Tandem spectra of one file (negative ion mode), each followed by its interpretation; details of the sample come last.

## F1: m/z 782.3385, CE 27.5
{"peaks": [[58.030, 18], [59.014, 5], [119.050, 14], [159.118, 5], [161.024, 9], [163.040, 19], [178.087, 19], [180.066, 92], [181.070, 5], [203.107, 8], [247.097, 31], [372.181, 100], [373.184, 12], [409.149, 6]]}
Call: Small ions: 159.118 C12H15-, 119.050 C8H7O-, 59.014 C2H3O2-, 58.030 C2H4NO-.

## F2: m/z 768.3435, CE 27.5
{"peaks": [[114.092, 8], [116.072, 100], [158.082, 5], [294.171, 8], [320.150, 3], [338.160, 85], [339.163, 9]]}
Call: Small ions: 116.072 C5H10NO2-, 114.092 C6H12NO-.

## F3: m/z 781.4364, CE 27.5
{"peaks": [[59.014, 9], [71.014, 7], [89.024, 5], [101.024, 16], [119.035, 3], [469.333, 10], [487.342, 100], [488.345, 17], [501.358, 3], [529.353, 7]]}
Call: Ion formula probably C41H65O14-.

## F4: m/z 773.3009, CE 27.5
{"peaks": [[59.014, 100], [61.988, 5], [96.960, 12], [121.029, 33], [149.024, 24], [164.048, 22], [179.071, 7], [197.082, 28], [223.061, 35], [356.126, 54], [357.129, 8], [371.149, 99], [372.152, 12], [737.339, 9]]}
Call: Small ions: 121.029 C7H5O2-, 59.014 C2H3O2-.

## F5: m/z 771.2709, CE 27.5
{"peaks": [[59.014, 100, "C2H3O2-"], [71.014, 11, "C3H3O2-"], [73.029, 4], [85.029, 5, "C4H5O2-"], [101.024, 8, "C4H5O3-"], [113.024, 4, "C5H5O3-"], [161.045, 5, "C6H9O5-"], [269.103, 12], [311.113, 8]]}
Call: C35H47O19-; most likely C34H46O17 as [M+HCOO]-. No structure assigned. (p = 0.76).

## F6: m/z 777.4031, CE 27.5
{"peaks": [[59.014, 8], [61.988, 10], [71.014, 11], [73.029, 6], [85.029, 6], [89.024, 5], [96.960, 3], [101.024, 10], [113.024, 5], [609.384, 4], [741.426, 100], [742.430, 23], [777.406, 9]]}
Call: Precursor loses HCl to 741.426. Small ions: 101.024 C4H5O3-, 85.029 C4H5O2-, 73.029 C3H5O2-, 71.014 C3H3O2-, 59.014 C2H3O2-.

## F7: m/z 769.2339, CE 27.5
{"peaks": [[71.014, 3], [113.024, 7, "C5H5O3-"], [117.034, 7, "C8H5O-"], [119.050, 10, "C8H7O-"], [133.029, 43, "C8H5O2-"], [135.045, 12, "C8H7O2-"], [145.029, 20, "C9H5O2-"], [161.024, 100, "C9H5O3-"], [162.028, 5], [163.040, 6, "C9H7O3-"], [461.167, 5, "C20H29O12-"], [607.203, 8], [623.198, 6, "C29H35O15-"], [769.234, 42, "C38H41O17- (precursor)"]]}
Call: Ion formula probably C38H41O17-. (p = 0.51).

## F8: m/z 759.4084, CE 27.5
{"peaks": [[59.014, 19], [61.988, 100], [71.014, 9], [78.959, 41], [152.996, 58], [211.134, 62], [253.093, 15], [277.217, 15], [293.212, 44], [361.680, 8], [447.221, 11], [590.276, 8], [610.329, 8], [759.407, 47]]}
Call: Small ions: 71.014 C3H3O2-, 59.014 C2H3O2-.

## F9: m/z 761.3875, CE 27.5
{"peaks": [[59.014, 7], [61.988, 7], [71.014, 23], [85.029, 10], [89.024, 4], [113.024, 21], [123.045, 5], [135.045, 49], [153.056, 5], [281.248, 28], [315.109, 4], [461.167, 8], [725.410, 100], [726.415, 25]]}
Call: Precursor loses HCl to 725.410. Small ions: 153.056 C8H9O3-, 123.045 C7H7O2-, 113.024 C5H5O3-, 85.029 C4H5O2-, 71.014 C3H3O2-, 59.014 C2H3O2-. Commonly read as 113.024 (hexuronic acid or hexose fragment), though other structures fit.

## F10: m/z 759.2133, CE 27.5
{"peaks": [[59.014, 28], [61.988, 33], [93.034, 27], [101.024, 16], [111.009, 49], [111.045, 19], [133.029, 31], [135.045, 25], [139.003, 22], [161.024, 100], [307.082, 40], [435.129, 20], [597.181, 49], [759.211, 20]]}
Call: Small ions: 111.045 C6H7O2-, 111.009 C5H3O3-, 101.024 C4H5O3-, 93.034 C6H5O-, 59.014 C2H3O2-. Commonly read as 93.034 (phenolate), though other structures fit.

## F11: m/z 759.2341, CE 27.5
{"peaks": [[59.014, 87, "C2H3O2-"], [71.014, 39, "C3H3O2-"], [89.024, 41, "C3H5O3-"], [93.034, 37, "C6H5O-"], [101.024, 49, "C4H5O3-"], [111.009, 45, "C5H3O3-"], [139.004, 28], [153.056, 25, "C8H9O3-"], [179.056, 45, "C6H11O6-"], [195.066, 41, "C10H11O4-"], [221.066, 30], [307.082, 100], [315.087, 36], [759.231, 41, "C33H43O20- (precursor)"]]}
Call: Composition C33H43O20-; not identified further. Class: Prenol lipids. (p = 0.99).

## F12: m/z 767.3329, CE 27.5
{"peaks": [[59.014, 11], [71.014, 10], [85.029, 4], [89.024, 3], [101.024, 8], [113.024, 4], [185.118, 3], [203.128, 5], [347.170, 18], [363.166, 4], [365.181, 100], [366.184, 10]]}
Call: Small ions: 101.024 C4H5O3-, 71.014 C3H3O2-, 59.014 C2H3O2-.

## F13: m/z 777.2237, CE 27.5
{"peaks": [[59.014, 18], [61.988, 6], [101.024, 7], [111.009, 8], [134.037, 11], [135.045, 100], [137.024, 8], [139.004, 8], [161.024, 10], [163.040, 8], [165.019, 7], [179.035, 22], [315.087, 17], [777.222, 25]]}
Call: Small ions: 137.024 C7H5O3-, 111.009 C5H3O3-, 101.024 C4H5O3-, 59.014 C2H3O2-.

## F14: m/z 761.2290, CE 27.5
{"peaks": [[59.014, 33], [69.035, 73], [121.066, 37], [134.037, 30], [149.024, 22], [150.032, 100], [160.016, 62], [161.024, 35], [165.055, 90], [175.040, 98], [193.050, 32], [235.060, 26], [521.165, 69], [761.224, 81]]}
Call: Small ions: 121.066 C8H9O-, 69.035 C4H5O-, 59.014 C2H3O2-.

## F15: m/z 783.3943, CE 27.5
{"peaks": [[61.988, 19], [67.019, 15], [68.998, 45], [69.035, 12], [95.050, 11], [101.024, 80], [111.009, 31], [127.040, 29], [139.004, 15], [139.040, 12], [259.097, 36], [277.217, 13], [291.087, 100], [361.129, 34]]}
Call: Small ions: 127.040 C6H7O3-, 111.009 C5H3O3-, 101.024 C4H5O3-, 95.050 C6H7O-, 69.035 C4H5O-, 67.019 C4H3O-.

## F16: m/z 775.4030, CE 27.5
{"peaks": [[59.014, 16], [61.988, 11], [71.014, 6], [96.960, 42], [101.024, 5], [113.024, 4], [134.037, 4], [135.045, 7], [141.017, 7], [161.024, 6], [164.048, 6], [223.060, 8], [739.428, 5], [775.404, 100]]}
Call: Precursor loses HCl to 739.428. Small ions: 113.024 C5H5O3-, 101.024 C4H5O3-, 71.014 C3H3O2-, 59.014 C2H3O2-.

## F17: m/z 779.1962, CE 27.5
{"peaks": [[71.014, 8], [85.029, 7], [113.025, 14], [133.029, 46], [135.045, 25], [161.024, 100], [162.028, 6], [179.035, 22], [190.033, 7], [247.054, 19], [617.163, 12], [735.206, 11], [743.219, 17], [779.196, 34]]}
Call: Small ions: 113.025 C5H5O3-, 85.029 C4H5O2-, 71.014 C3H3O2-.

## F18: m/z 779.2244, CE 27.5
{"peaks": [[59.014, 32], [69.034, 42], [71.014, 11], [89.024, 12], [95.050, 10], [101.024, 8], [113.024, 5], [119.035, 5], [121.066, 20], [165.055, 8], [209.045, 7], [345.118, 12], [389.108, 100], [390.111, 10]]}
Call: The ion at 389.108 would be the monomer if this is a proton-bound dimer. Small ions: 121.066 C8H9O-, 113.024 C5H5O3-, 101.024 C4H5O3-, 95.050 C6H7O-, 89.024 C3H5O3-, 71.014 C3H3O2-, 69.034 C4H5O-, 59.014 C2H3O2-.

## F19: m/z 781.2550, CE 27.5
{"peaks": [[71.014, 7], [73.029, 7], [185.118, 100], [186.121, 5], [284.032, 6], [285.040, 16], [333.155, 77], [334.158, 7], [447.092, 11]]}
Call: Small ions: 73.029 C3H5O2-, 71.014 C3H3O2-.

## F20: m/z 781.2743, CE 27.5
{"peaks": [[59.014, 100, "C2H3O2-"], [71.014, 62, "C3H3O2-"], [73.029, 41, "C3H5O2-"], [83.014, 14, "C4H3O2-"], [85.029, 12, "C4H5O2-"], [89.024, 25, "C3H5O3-"], [101.024, 47, "C4H5O3-"], [113.024, 29, "C5H5O3-"], [119.036, 10, "C4H7O4-"], [119.050, 55, "C8H7O-"], [161.045, 13, "C6H9O5-"], [281.103, 63], [299.113, 15], [341.124, 100]]}
Call: Ion formula probably C28H49N2O23-. (p = 0.58).
Possible structures (probability): alpha-Glcp-(1->4)-GalpNAc-(1->2)-alpha-DD-Hepp-(1->6)-GlcpN, CC(=O)NC1C(OC2C(OCC3OC(O)C(N)C(O)C3O)OC(C(O)CO)C(O)C2O)OC(CO)C(OC2OC(CO)C(O)C(O)C2O)C1O as [M+HCOO]-, p=0.21; NC(CO)C(O)C(O)C(O)COC1OC(COC2(C(=O)O)CC(OC3(C(=O)O)CC(O)C(O)C(C(O)CO)O3)C(O)C(C(O)CO)O2)C(O)C(O)C1N as [M-H]-, p=0.05; other, p=0.74

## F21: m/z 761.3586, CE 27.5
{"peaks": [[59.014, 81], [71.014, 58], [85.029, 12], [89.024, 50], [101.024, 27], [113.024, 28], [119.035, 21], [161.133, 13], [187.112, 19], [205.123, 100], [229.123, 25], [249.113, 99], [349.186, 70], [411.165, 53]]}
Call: Small ions: 113.024 C5H5O3-, 101.024 C4H5O3-, 89.024 C3H5O3-, 85.029 C4H5O2-, 71.014 C3H3O2-, 59.014 C2H3O2-. Commonly read as 113.024 (hexuronic acid or hexose fragment), 89.024 (lactate), though other structures fit.

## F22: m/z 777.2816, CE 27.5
{"peaks": [[59.014, 33, "C2H3O2-"], [71.014, 20, "C3H3O2-"], [85.029, 3], [89.024, 21, "C3H5O3-"], [101.024, 15, "C4H5O3-"], [113.024, 9, "C5H5O3-"], [119.035, 8, "C4H7O4-"], [135.045, 36, "C8H7O2-"], [153.056, 5, "C8H9O3-"], [299.113, 12], [315.108, 100], [316.111, 8]]}
Call: Ion formula probably C34H49O20-. (p = 0.59).

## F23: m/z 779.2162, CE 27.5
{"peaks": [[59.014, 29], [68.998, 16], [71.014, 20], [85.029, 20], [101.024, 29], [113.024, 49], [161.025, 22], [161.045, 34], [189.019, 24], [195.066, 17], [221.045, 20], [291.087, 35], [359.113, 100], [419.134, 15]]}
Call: Small ions: 113.024 C5H5O3-, 101.024 C4H5O3-, 85.029 C4H5O2-, 71.014 C3H3O2-, 59.014 C2H3O2-. Commonly read as 113.024 (hexuronic acid or hexose fragment), though other structures fit.

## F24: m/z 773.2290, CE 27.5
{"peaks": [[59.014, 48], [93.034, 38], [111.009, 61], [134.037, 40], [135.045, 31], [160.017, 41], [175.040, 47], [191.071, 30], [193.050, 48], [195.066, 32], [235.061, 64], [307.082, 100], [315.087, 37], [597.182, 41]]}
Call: Small ions: 111.009 C5H3O3-, 93.034 C6H5O-, 59.014 C2H3O2-. Commonly read as 93.034 (phenolate), though other structures fit.

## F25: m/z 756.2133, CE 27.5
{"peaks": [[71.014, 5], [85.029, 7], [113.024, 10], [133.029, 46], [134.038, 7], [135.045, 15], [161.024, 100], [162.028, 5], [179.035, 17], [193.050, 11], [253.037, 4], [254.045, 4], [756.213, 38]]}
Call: Small ions: 113.024 C5H5O3-, 85.029 C4H5O2-.

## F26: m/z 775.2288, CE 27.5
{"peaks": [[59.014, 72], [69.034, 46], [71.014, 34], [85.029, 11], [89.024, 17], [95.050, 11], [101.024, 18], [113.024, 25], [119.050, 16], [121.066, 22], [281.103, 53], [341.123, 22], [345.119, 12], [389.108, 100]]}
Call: Small ions: 121.066 C8H9O-, 119.050 C8H7O-, 113.024 C5H5O3-, 101.024 C4H5O3-, 95.050 C6H7O-, 89.024 C3H5O3-, 85.029 C4H5O2-, 71.014 C3H3O2-, 69.034 C4H5O-, 59.014 C2H3O2-. Commonly read as 113.024 (hexuronic acid or hexose fragment), 89.024 (lactate), though other structures fit.

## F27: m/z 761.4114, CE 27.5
{"peaks": [[61.988, 14], [67.019, 15, "C4H3O-"], [68.998, 39, "C3HO2-"], [69.035, 13, "C4H5O-"], [101.024, 71, "C4H5O3-"], [111.009, 27, "C5H3O3-"], [127.040, 29, "C6H7O3-"], [139.003, 15], [139.040, 10, "C7H7O3-"], [171.030, 10, "C7H7O5-"], [255.233, 12, "C16H31O2-"], [259.097, 38], [291.087, 100], [361.129, 37]]}
Call: Ion formula probably C41H61O13-. (p = 0.82).

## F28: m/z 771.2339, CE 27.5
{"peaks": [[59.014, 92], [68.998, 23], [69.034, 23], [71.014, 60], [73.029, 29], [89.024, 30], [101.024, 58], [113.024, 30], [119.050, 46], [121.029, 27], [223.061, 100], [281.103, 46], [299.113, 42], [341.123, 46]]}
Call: Small ions: 121.029 C7H5O2-, 119.050 C8H7O-, 113.024 C5H5O3-, 101.024 C4H5O3-, 89.024 C3H5O3-, 73.029 C3H5O2-, 71.014 C3H3O2-, 69.034 C4H5O-, 59.014 C2H3O2-. Commonly read as 113.024 (hexuronic acid or hexose fragment), 89.024 (lactate), though other structures fit.

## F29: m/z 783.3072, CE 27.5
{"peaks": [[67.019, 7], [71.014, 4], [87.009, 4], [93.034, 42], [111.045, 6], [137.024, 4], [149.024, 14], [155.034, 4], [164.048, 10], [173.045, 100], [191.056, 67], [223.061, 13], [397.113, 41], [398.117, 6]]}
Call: Small ions: 149.024 C8H5O3-, 111.045 C6H7O2-, 93.034 C6H5O-, 67.019 C4H3O-. Commonly read as 93.034 (phenolate), though other structures fit.

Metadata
Species named by the depositors: Osmanthus fragrans
Instrument: Q Exactive
Study: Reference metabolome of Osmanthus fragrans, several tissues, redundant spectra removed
